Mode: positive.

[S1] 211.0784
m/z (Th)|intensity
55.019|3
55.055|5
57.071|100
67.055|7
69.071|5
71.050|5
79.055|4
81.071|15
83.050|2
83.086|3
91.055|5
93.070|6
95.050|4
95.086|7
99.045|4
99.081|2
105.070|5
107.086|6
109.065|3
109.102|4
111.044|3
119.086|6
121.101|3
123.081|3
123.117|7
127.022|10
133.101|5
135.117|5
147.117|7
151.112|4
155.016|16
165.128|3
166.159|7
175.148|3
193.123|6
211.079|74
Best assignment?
Ion formula probably C11H15O2S+. Estimated probability 0.51. Observed at 157 s.
Assigned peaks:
- 211.079: C11H15O2S+ (precursor)
- 155.016: C7H7O2S+
- 151.112: C10H15O+
- 147.117: C11H15+
- 135.117: C10H15+
- 133.101: C10H13+
- 127.022: C6H7OS+
- 123.117: C9H15+
- 119.086: C9H11+
- 107.086: C8H11+
- 105.070: C8H9+
- 95.086: C7H11+
- 93.070: C7H9+
- 91.055: C7H7+
- 81.071: C6H9+
- 71.050: C4H7O+
- 69.071: C5H9+
- 67.055: C5H7+
- 57.071: C4H9+
- 55.055: C4H7+

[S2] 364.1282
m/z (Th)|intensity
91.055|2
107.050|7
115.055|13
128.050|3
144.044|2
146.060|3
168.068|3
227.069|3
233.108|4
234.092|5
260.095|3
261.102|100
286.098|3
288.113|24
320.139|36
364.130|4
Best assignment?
Likely formula C20H17N3O4 ([M+H]+, ion C20H18N3O4+). Estimated probability 0.77. Observed at 158 s.
Assigned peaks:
- 364.130: C20H18N3O4+ (precursor)
- 320.139: C19H18N3O2+
- 288.113: C18H14N3O+
- 261.102: C17H13N2O+
- 234.092: C16H12NO+
- 233.108: C16H13N2+
- 115.055: C9H7+
- 107.050: C7H7O+

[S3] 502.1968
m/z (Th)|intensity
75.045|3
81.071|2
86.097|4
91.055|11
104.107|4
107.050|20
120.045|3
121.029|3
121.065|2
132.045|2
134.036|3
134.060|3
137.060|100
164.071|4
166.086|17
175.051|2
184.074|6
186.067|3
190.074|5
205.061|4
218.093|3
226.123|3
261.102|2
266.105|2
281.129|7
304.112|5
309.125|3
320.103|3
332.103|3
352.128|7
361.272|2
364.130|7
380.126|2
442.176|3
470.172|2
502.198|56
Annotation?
Likely formula C28H27N3O6 ([M+H]+, ion C28H28N3O6+). Estimated probability 0.77. Observed at 158 s.
Assigned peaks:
- 502.198: C28H28N3O6+ (precursor)
- 364.130: C20H18N3O4+
- 281.129: C17H17N2O2+
- 166.086: C9H12NO2+
- 137.060: C8H9O2+
- 107.050: C7H7O+
- 91.055: C7H7+

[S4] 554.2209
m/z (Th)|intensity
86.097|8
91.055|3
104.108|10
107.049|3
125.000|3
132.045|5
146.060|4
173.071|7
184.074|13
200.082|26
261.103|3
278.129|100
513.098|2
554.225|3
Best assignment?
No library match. No formula scored well. By mass alone: 104.108 C5H14NO+, 86.097 C5H12N+. Observed at 158 s.

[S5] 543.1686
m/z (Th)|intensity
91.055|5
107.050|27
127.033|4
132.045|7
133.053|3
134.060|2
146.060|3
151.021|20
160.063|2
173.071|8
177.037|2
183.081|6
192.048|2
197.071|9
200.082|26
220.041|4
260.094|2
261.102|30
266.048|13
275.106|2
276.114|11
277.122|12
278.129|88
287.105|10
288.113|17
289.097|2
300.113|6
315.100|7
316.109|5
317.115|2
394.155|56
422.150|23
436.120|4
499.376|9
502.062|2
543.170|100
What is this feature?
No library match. No formula scored well. By mass alone: 107.050 C7H7O+, 91.055 C7H7+. Observed at 159 s.

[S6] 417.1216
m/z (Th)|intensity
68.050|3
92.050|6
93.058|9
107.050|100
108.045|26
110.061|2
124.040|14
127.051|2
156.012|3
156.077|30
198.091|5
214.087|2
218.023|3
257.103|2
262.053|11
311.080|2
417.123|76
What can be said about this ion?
[M+H]+ of C19H20N4O5S; best candidate, uncertain: COc1cc(NS(=O)(=O)c2ccc(NCc3ccccc3O)cc2)nc(OC)n1. Likely class: Benzene and substituted derivatives. Estimated probability 0.56. Observed at 160 s.
Structure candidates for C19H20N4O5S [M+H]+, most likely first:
- 0.56 COc1cc(NS(=O)(=O)c2ccc(NCc3ccccc3O)cc2)nc(OC)n1
- 0.44 something else
Assigned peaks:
- 417.123: C19H21N4O5S+ (precursor)
- 262.053: C13H12NO3S+
- 156.077: C6H10N3O2+
- 124.040: C6H6NO2+
- 108.045: C6H6NO+
- 107.050: C7H7O+
- 92.050: C6H6N+

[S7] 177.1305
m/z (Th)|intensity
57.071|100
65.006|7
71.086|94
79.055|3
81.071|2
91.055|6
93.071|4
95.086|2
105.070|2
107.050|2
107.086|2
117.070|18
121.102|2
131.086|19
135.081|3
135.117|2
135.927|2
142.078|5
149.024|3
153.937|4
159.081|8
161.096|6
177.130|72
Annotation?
Likely formula C9H20OS ([M+H]+, ion C9H21OS+). Estimated probability 0.90. Observed at 160 s.
Assigned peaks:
- 177.130: C9H21OS+ (precursor)
- 71.086: C5H11+
- 65.006: CH5OS+
- 57.071: C4H9+

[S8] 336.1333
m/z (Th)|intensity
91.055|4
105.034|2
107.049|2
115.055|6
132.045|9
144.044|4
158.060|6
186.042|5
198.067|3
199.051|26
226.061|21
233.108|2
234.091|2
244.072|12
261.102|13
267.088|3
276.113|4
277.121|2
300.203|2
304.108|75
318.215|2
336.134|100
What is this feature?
Ion formula probably C19H18N3O3+. Estimated probability 0.65. Observed at 161 s.
Assigned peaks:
- 336.134: C19H18N3O3+ (precursor)
- 304.108: C18H14N3O2+
- 261.102: C17H13N2O+
- 244.072: C12H10N3O3+
- 226.061: C12H8N3O2+
- 199.051: C11H7N2O2+
- 198.067: C11H8N3O+
- 158.060: C10H8NO+
- 144.044: C9H6NO+
- 132.045: C8H6NO+
- 115.055: C9H7+
- 91.055: C7H7+

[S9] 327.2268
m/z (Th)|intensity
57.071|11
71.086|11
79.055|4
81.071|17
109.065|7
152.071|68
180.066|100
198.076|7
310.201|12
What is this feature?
Likely formula C17H27NO4 ([M+NH4]+, ion C17H31N2O4+). Estimated probability 0.85. Observed at 162 s.
Assigned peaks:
- 310.201: C17H28NO4+
- 198.076: C9H12NO4+
- 152.071: C8H10NO2+
- 109.065: C7H9O+
- 81.071: C6H9+
- 71.086: C5H11+
- 57.071: C4H9+

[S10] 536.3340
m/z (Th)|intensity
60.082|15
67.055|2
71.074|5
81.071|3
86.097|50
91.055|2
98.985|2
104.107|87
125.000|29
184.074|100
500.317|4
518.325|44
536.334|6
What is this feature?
A weak lead: LPC 18:2;O, C26H50NO8P, [M+H]+. Estimated probability 0.94. Observed at 162 s.
Assigned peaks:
- 536.334: C26H51NO8P+ (precursor)
- 518.325: C26H49NO7P+
- 500.317: C26H47NO6P+
- 184.074: C5H15NO4P+
- 125.000: C2H6O4P+
- 104.107: C5H14NO+
- 86.097: C5H12N+
- 60.082: C3H10N+

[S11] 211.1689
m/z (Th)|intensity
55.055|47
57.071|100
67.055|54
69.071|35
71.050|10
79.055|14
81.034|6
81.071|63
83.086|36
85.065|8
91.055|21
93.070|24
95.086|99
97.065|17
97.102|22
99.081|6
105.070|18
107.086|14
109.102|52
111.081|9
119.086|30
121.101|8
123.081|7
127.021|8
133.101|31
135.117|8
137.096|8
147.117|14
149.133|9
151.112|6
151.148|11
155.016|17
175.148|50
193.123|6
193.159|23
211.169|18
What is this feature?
Probably FA 13:1;O, C13H24O3, as [M+H-H2O]+. Estimated probability 0.73. Observed at 163 s.
Assigned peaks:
- 211.169: C13H23O2+ (precursor)
- 193.159: C13H21O+
- 175.148: C13H19+
- 151.148: C11H19+
- 151.112: C10H15O+
- 149.133: C11H17+
- 147.117: C11H15+
- 137.096: C9H13O+
- 135.117: C10H15+
- 133.101: C10H13+
- 123.081: C8H11O+
- 121.101: C9H13+
- 111.081: C7H11O+
- 109.102: C8H13+
- 107.086: C8H11+
- 105.070: C8H9+
- 99.081: C6H11O+
- 97.102: C7H13+
- 97.065: C6H9O+
- 95.086: C7H11+
- 93.070: C7H9+
- 91.055: C7H7+
- 85.065: C5H9O+
- 83.086: C6H11+
- 81.071: C6H9+
- 81.034: C5H5O+
- 79.055: C6H7+
- 71.050: C4H7O+
- 69.071: C5H9+
- 67.055: C5H7+
- 57.071: C4H9+
- 55.055: C4H7+

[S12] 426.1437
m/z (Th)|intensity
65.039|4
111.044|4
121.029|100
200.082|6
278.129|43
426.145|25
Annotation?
Likely formula C25H19N3O4 ([M+H]+, ion C25H20N3O4+). Estimated probability 0.75. Observed at 163 s.
Structure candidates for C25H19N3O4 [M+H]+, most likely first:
- 0.20 O=C(Nc1ncc(-c2ccc(O)cc2)nc1Cc1ccccc1)C(=O)c1ccc(O)cc1 (in silico)
- 0.80 something else
Assigned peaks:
- 426.145: C25H20N3O4+ (precursor)
- 278.129: C17H16N3O+
- 200.082: C11H10N3O+
- 121.029: C7H5O2+

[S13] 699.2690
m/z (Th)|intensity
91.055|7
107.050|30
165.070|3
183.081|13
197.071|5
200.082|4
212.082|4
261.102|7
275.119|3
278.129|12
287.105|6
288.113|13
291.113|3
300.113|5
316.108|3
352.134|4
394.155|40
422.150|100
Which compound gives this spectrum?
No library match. No formula scored well. By mass alone: 107.050 C7H7O+, 91.055 C7H7+. Observed at 163 s.

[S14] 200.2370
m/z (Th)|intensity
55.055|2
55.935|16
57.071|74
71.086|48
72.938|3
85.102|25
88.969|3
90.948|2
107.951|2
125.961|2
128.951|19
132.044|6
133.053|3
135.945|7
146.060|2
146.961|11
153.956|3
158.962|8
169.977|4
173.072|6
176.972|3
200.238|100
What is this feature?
Composition C13H30N+; not identified further. Likely class: Organonitrogen compounds. A better scan would help confirm this. Estimated probability 0.96. Observed at 165 s.
Assigned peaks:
- 200.238: C13H30N+ (precursor)
- 85.102: C6H13+
- 71.086: C5H11+
- 57.071: C4H9+

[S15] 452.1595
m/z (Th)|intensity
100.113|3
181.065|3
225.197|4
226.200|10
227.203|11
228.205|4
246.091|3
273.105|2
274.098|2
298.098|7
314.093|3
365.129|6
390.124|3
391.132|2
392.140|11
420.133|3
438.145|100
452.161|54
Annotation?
Likely formula C27H21N3O4 ([M+H]+, ion C27H22N3O4+). Estimated probability 0.87. Observed at 165 s.
Assigned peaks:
- 452.161: C27H22N3O4+ (precursor)
- 438.145: C26H20N3O4+
- 392.140: C25H18N3O2+
- 365.129: C24H17N2O2+
- 298.098: C19H12N3O+

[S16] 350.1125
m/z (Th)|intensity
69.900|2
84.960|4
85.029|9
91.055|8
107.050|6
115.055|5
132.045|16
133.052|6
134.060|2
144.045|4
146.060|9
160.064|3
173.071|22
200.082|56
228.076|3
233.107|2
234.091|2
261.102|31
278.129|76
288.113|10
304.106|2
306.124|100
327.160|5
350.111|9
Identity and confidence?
Likely formula C19H15N3O4 ([M+H]+, ion C19H16N3O4+). Estimated probability 0.87. Observed at 166 s.
Assigned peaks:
- 350.111: C19H16N3O4+ (precursor)
- 306.124: C18H16N3O2+
- 288.113: C18H14N3O+
- 278.129: C17H16N3O+
- 261.102: C17H13N2O+
- 200.082: C11H10N3O+
- 173.071: C10H9N2O+
- 146.060: C9H8NO+
- 144.045: C9H6NO+
- 132.045: C8H6NO+
- 115.055: C9H7+
- 107.050: C7H7O+
- 91.055: C7H7+
- 85.029: C4H5O2+

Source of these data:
Organism: Mus musculus
Mass spectrometer: Q Exactive Plus
Study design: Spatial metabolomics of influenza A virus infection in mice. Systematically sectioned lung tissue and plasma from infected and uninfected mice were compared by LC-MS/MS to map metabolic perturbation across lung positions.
This injection: treatment: influenza A virus infection; method: C8 reverse phase, positive polarity, ddMS2, Q Exactive Plus; health: influenza; material: lung tissue; latitude and longitude as deposited: 35.19 N, 97.44 W; extract: methanol-water then dichloromethane-methanol
Dataset: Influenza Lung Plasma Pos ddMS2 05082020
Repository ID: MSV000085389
